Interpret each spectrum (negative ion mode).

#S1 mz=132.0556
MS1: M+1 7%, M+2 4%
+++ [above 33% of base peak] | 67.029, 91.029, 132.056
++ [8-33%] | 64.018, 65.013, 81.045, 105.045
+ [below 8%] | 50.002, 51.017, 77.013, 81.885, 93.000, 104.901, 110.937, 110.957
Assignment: Mass differences fit HCN to 105.045. Small ions: 105.045 C6H5N2-, 91.029 C5H3N2-, 64.018 C4H2N-. Observed at 129 s. Collision energy 35.

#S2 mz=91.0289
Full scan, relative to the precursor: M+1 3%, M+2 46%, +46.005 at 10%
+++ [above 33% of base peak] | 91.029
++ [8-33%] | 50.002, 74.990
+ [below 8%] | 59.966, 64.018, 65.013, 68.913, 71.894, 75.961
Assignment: Mass differences fit HCN to 64.018. Small ions: 64.018 C4H2N-. Observed at 127 s. Collision energy 35.

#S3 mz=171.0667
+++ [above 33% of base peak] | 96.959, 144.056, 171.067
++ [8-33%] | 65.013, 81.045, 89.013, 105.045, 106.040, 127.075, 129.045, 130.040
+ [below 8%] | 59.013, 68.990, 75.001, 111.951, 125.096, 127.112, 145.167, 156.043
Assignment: Mass differences fit CO2 to 127.075. Small ions: 129.045 C8H5N2-, 127.075 C7H11O2-, 81.045 C4H5N2-. Observed at 120 s. Collision energy 35.

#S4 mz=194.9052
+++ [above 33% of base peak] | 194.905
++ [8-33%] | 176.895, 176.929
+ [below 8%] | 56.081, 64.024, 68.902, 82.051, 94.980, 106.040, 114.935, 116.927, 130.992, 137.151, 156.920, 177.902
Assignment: Reads as inorganic or metal-containing ion. Estimated probability 0.80. Observed at 123 s. Collision energy 35.

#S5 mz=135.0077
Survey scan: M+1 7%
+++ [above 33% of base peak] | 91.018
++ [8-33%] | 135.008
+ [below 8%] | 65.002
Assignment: Ion C7H3O3-, likely [M-H]- of C7H4O3; structure open. Estimated probability 0.84. Observed at 115 s. Collision energy 35.

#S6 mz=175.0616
+++ [above 33% of base peak] | 65.013 [C3HN2-], 106.040 [C5H4N3-], 132.056 [C7H6N3-], 133.051 [C6H5N4-], 134.035 [C6H4N3O-], 148.051 [C7H6N3O-], 156.943, 175.062 [precursor]
++ [8-33%] | 65.997 [C3NO-], 69.050, 83.082, 133.040 [C7H5N2O-], 152.158, 168.070
Assignment: Ion C8H7N4O-, likely [M-H]- of C8H8N4O; structure open. Estimated probability 0.88. Observed at 125 s. Collision energy 35.

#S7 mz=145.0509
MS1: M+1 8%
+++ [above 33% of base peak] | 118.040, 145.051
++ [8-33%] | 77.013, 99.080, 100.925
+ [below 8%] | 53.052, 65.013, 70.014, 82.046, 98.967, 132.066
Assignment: Mass differences fit HCN to 118.040. Small ions: 118.040 C6H4N3-. Observed at 121 s. Collision energy 35.

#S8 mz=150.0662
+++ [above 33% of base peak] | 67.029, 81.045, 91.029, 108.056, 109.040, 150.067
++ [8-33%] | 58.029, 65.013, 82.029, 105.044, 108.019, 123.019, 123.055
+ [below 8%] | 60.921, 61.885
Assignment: Mass differences fit C2H2O to 108.056. Small ions: 123.055 C6H7N2O-, 109.040 C5H5N2O-, 108.056 C5H6N3-, 108.019 C4H2N3O-, 105.044 C6H5N2-, 91.029 C5H3N2-, 82.029 C4H4NO-, 81.045 C4H5N2-, 67.029 C3H3N2-, 58.029 C2H4NO-. Observed at 119 s. Collision energy 35.

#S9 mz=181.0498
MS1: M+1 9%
+++ [above 33% of base peak] | 91.018, 135.008, 153.018 [C7H5O4-]
+ [below 8%] | 74.993
Assignment: Best ion formula, uncertain: C9H9O4-. This ion alone may not settle the call. Estimated probability 0.75. Observed at 119 s. Collision energy 35.

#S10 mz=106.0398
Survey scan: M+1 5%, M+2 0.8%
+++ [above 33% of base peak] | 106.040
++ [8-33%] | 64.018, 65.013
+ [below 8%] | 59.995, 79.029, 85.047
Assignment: Small ions: 79.029 C4H3N2-, 64.018 C4H2N-. Observed at 122 s. Collision energy 35.

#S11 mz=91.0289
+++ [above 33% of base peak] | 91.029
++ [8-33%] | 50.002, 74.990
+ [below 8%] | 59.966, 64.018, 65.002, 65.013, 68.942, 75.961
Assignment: Mass differences fit HCN to 64.018. Small ions: 64.018 C4H2N-. Observed at 116 s. Collision energy 35.

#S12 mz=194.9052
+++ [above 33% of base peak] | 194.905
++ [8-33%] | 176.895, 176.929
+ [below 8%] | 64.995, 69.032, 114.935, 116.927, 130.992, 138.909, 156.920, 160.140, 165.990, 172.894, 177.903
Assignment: Reads as inorganic or metal-containing ion. Estimated probability 0.80. Observed at 112 s. Collision energy 35.

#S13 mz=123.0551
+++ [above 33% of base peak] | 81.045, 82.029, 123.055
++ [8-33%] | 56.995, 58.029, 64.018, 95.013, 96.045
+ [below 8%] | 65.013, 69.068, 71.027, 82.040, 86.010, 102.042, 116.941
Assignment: Mass differences fit C2H2O to 81.045. Small ions: 96.045 C5H6NO-, 82.040 C3H4N3-, 82.029 C4H4NO-, 81.045 C4H5N2-, 64.018 C4H2N-. The spectrum may be mixed. Observed at 127 s. Collision energy 35.

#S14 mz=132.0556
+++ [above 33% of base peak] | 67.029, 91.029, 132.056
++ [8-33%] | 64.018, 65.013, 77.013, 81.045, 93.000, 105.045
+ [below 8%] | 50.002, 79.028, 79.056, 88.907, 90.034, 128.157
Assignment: Mass differences fit HCN to 105.045. Small ions: 105.045 C6H5N2-, 91.029 C5H3N2-, 64.018 C4H2N-. Observed at 118 s. Collision energy 35.

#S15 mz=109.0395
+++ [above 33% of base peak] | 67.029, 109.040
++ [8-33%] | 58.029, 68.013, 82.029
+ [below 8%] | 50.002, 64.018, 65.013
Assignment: Mass differences fit HCN to 82.029, C2H2O to 67.029. Small ions: 82.029 C4H4NO-, 68.013 C3H2NO-, 67.029 C3H3N2-. Observed at 113 s. Collision energy 35.

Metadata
Mass spectrometer: Q Exactive
Preparation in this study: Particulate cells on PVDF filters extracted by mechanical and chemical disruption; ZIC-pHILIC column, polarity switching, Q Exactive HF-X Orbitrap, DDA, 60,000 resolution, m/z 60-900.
Run type: standard
Method: HILIC negative mode DDA
Material: standard mix of compounds in water
Sample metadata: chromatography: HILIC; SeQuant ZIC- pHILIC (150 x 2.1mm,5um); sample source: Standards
Data set: Homarine catabolism: Isotope-tracing metabolomics experiments for cruise RC104
